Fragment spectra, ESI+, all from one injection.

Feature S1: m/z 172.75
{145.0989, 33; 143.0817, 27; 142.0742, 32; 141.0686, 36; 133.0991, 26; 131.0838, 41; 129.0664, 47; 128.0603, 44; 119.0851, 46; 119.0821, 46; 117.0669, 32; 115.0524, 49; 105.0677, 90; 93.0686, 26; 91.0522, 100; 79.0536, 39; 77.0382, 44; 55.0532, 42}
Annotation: No formula scored well. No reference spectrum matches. Retention 25.6 min.

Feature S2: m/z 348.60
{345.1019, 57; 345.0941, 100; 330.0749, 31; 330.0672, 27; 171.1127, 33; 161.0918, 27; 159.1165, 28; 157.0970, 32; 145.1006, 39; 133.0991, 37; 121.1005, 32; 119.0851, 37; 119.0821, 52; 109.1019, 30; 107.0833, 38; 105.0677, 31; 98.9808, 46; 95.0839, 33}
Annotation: Fragments with one fitting formula: 119.0821 C4H11N2O2+. No formula scored well. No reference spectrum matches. Retention 25.6 min.

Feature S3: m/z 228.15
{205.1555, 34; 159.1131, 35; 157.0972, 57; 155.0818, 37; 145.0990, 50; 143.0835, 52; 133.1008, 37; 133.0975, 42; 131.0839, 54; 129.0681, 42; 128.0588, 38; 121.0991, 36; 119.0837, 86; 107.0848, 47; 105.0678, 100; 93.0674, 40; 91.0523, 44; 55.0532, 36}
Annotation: No formula scored well. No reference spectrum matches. Retention 25.6 min.

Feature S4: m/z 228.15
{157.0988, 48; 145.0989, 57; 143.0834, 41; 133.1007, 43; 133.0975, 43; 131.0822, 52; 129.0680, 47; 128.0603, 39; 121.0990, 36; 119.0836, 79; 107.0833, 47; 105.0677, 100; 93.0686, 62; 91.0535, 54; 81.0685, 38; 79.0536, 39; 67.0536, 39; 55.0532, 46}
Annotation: No formula scored well. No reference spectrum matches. Retention 25.6 min.

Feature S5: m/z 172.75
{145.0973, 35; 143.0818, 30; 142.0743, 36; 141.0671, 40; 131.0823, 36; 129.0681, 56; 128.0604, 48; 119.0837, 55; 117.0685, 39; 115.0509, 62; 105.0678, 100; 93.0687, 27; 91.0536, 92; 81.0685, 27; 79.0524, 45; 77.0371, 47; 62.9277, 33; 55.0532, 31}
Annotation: No formula scored well. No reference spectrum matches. Retention 25.6 min.

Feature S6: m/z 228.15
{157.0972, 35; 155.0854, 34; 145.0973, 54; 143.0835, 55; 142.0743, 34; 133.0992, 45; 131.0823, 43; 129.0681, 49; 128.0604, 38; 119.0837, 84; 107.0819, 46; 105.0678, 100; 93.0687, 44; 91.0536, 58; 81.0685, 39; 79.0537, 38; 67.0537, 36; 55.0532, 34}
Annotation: Fragments with one fitting formula: 155.0854 C12H11+, 107.0819 C3H11N2O2+. No formula scored well. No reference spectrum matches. Retention 25.7 min.

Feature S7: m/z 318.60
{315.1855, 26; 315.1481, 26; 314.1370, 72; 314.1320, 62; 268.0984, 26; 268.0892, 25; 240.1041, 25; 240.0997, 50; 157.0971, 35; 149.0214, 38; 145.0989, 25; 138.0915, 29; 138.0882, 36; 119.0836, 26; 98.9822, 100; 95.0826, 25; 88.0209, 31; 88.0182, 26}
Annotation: No formula scored well. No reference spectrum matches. Retention 25.6 min.

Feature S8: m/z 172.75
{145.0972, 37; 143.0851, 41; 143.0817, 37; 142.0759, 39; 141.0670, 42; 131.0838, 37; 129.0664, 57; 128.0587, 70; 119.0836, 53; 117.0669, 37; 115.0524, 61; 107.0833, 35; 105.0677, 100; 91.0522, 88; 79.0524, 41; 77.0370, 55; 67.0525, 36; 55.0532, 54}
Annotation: No formula scored well. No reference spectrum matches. Retention 25.6 min.

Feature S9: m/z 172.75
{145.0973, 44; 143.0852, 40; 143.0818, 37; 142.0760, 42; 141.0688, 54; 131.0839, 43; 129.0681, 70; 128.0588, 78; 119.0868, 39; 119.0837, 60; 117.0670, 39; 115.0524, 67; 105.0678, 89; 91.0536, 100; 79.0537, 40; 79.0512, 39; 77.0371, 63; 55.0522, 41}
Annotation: No formula scored well. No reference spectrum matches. Retention 25.7 min.

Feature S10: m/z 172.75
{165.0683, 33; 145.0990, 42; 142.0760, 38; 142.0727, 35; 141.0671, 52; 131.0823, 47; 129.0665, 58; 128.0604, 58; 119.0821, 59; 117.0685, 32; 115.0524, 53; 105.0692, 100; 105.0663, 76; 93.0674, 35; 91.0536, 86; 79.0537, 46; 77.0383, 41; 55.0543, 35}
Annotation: No formula scored well. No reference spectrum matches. Retention 25.6 min.

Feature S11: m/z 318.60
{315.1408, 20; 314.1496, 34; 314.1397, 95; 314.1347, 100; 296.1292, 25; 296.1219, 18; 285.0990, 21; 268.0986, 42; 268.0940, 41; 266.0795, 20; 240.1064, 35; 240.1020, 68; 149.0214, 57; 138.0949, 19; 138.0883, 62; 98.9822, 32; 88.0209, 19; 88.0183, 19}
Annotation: No formula scored well. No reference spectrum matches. Retention 25.6 min.

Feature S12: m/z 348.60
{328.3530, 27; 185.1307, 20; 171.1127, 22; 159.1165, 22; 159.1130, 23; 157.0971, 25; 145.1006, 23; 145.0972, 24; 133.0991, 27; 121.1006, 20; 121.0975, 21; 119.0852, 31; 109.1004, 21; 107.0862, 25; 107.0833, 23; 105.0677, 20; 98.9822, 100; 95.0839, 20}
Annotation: Fragments with one fitting formula: 121.0975 C4H13N2O2+, 119.0852 C9H11+. No formula scored well. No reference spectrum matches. Retention 25.6 min.

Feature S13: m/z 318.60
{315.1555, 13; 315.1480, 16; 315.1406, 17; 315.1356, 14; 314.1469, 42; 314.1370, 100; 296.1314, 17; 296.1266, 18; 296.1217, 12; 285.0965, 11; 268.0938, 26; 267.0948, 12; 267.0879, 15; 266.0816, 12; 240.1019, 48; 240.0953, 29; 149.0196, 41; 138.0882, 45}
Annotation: No formula scored well. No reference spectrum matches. Retention 25.7 min.

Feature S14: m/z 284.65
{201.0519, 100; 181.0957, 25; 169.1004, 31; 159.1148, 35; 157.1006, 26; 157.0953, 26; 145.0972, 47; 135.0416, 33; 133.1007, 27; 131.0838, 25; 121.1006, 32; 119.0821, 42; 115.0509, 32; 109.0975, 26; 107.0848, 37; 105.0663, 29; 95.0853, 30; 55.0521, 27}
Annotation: No formula scored well. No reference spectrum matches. Retention 25.6 min.

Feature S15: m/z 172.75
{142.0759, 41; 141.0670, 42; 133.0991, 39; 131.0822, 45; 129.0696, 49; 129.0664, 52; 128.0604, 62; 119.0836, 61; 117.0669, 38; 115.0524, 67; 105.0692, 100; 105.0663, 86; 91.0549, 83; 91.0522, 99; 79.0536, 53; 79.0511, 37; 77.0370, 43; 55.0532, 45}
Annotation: No formula scored well. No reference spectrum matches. Retention 25.6 min.

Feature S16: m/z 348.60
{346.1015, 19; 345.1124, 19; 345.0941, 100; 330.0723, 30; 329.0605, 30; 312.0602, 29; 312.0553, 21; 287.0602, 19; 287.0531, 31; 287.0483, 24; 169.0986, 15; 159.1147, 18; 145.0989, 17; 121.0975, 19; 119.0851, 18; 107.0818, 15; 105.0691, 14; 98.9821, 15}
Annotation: Fragments with one fitting formula: 121.0975 C4H13N2O2+, 107.0818 C3H11N2O2+. No formula scored well. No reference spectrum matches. Retention 25.7 min.

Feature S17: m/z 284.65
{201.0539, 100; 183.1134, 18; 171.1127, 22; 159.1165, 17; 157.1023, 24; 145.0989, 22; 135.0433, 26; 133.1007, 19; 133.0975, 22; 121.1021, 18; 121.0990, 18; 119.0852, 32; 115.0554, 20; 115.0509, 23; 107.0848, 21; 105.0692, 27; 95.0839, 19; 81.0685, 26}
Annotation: No formula scored well. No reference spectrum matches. Retention 25.6 min.

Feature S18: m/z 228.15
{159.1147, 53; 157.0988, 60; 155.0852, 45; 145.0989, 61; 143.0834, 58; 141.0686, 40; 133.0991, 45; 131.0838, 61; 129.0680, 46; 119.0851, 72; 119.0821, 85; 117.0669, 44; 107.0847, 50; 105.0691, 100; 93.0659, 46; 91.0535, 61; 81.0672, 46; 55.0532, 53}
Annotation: Fragments with one fitting formula: 155.0852 C12H11+. No formula scored well. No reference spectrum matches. Retention 25.6 min.

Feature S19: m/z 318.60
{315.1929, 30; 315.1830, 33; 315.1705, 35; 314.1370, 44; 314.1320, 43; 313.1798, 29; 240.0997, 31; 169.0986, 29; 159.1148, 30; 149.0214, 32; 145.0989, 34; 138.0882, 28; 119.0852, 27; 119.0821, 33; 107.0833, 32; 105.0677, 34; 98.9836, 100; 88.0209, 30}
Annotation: No formula scored well. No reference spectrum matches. Retention 25.6 min.

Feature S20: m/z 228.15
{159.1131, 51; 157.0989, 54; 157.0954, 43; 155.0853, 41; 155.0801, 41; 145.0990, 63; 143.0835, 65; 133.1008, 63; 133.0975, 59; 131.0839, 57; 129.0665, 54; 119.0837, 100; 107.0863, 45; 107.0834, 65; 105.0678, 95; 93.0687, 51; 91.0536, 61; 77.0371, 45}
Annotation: Fragments with one fitting formula: 155.0853 C12H11+. No formula scored well. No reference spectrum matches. Retention 25.6 min.

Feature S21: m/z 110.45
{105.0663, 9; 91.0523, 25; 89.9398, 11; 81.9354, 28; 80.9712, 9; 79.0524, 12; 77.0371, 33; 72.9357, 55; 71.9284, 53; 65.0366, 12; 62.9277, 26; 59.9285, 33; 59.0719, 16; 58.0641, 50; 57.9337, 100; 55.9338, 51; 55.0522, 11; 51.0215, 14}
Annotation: No formula scored well. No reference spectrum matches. Retention 25.7 min.

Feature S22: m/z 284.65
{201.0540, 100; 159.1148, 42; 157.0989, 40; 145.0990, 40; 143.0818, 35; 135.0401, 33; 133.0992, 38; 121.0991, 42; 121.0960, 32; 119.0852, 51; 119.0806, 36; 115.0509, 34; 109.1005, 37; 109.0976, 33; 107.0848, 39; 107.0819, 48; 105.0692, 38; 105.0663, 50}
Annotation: No formula scored well. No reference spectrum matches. Retention 25.6 min.

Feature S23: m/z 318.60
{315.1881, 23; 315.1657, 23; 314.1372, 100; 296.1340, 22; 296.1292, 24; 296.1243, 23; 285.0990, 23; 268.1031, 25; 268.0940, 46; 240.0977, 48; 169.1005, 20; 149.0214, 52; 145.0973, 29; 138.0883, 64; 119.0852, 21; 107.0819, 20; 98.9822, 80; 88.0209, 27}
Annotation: Fragments with one fitting formula: 107.0819 C3H11N2O2+. No formula scored well. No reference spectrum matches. Retention 25.6 min.

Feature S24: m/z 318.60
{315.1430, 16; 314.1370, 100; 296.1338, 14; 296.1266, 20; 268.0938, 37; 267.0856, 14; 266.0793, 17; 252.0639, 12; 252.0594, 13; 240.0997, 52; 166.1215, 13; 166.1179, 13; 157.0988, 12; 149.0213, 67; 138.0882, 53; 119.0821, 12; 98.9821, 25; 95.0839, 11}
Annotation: No formula scored well. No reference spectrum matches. Retention 25.6 min.

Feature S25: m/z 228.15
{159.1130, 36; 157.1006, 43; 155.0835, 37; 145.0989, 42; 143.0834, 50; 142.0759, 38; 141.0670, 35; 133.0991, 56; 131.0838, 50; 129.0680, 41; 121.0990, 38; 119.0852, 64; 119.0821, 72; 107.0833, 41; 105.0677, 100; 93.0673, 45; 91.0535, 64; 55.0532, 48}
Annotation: Fragments with one fitting formula: 119.0852 C9H11+. No formula scored well. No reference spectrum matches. Retention 25.6 min.

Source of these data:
Species named by the depositors: Water
Method: in-house method, reversed-phase LC-HRMS
Material: river water passive sampler extract
